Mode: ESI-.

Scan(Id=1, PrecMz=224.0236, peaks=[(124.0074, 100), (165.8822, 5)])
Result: Tentative composition C6H10NO6S-. Energy setting: 35.
Ranked candidates for C6H11NO6S [M-H]-: succinoyltaurine, O=C(O)CCC(=O)NCCS(=O)(=O)O: 0.26; other: 0.74
Assigned peaks: 124.0074 = C2H6NO3S-

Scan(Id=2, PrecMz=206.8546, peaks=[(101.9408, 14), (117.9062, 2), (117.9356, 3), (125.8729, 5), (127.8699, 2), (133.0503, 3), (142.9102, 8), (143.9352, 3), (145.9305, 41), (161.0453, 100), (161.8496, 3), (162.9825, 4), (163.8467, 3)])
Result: Reads as inorganic or metal-containing ion. Energy setting: 35.

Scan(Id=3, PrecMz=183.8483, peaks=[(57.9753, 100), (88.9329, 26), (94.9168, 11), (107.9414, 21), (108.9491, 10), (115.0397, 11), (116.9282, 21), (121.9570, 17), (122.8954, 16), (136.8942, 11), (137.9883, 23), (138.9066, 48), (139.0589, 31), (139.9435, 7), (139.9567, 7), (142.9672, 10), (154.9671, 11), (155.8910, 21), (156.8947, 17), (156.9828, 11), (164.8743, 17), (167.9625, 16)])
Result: Reads as inorganic or metal-containing ion. Energy setting: 35.

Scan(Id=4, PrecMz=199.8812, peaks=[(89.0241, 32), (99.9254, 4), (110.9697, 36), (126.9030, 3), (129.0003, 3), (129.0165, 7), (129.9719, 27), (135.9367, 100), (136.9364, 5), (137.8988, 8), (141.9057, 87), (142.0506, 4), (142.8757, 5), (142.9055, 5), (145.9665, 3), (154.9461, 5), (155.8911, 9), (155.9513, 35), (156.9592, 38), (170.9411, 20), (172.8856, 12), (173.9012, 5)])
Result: Reads as inorganic or metal-containing ion. Energy setting: 35.

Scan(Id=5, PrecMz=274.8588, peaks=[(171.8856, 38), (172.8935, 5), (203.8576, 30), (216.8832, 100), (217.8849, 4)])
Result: Reads as inorganic or metal-containing ion. Energy setting: 35.

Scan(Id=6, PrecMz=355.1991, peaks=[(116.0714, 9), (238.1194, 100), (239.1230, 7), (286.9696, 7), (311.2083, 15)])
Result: C16H27N4O5-; most likely C16H28N4O5 as [M-H]-. No structure assigned. Energy setting: 35.
Ranked candidates for C16H28N4O5 [M-H]-: CC(C)C(NC(=O)C(CCCCN)NC(=O)C1CCC(=O)N1)C(=O)O (in silico): 0.15; other: 0.85
Assigned peaks: 116.0714 = C5H10NO2-; 238.1194 = C11H16N3O3-; 311.2083 = C15H27N4O3- loss of CO2

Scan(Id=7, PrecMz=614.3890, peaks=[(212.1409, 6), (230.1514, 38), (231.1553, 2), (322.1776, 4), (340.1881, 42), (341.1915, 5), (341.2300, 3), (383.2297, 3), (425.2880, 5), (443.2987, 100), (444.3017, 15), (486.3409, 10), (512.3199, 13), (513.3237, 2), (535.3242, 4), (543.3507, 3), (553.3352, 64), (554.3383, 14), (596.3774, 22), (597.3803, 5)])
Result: Tentative composition C28H52N7O8-. Energy setting: 35.
Assigned peaks: 212.1409 = C10H18N3O2-; 230.1514 = C10H20N3O3-; 340.1881 = C16H26N3O5-; 443.2987 = C20H39N6O5-; 486.3409 = C22H44N7O5-; 512.3199 = C23H42N7O6-; 553.3352 = C26H45N6O7- loss of C2H7NO; 596.3774 = C28H50N7O7- loss of H2O

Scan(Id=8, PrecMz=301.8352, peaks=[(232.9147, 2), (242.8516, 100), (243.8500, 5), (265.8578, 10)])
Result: Reads as inorganic or metal-containing ion. Energy setting: 35.

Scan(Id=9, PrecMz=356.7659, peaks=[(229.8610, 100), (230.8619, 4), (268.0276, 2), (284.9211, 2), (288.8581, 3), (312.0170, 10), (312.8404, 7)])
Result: Reads as inorganic or metal-containing ion. Energy setting: 35.

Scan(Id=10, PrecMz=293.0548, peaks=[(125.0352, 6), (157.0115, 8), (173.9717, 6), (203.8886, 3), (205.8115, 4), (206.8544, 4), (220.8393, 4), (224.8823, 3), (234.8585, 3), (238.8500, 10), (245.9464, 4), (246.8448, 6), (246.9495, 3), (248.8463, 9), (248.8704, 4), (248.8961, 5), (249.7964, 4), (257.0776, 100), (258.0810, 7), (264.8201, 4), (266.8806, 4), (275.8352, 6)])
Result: [M+Cl]- of C10H14N2O6; best candidate, uncertain: 5-Methyluridine, Cc1cn(C2OC(CO)C(O)C2O)c(=O)[nH]c1=O. Energy setting: 35.
Ranked candidates for C10H14N2O6 [M+Cl]-: 5-Methyluridine, Cc1cn(C2OC(CO)C(O)C2O)c(=O)[nH]c1=O: 0.62; other: 0.38
Assigned peaks: 125.0352 = C5H5N2O2-; 257.0776 = C10H13N2O6- loss of HCl

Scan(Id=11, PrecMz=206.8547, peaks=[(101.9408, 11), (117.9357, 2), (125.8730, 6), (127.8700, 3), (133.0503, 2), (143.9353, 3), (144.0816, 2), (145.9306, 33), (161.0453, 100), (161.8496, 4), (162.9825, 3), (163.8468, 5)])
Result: Reads as inorganic or metal-containing ion. Energy setting: 35.

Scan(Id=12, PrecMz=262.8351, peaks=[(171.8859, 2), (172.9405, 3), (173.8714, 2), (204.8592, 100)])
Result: Reads as inorganic or metal-containing ion. Energy setting: 35.

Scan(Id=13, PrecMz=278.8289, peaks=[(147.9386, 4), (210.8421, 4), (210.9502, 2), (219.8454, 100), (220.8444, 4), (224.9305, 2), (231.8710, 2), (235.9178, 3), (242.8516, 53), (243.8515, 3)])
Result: Reads as inorganic or metal-containing ion. Energy setting: 35.

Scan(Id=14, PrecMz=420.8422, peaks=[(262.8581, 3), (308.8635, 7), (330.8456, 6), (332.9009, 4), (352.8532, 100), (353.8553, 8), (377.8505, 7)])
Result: Reads as inorganic or metal-containing ion. Energy setting: 35.

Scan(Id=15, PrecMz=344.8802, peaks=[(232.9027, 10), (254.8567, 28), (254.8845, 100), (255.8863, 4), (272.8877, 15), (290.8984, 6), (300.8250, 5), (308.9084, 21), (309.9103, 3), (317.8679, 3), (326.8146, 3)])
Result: Reads as inorganic or metal-containing ion. Energy setting: 35.
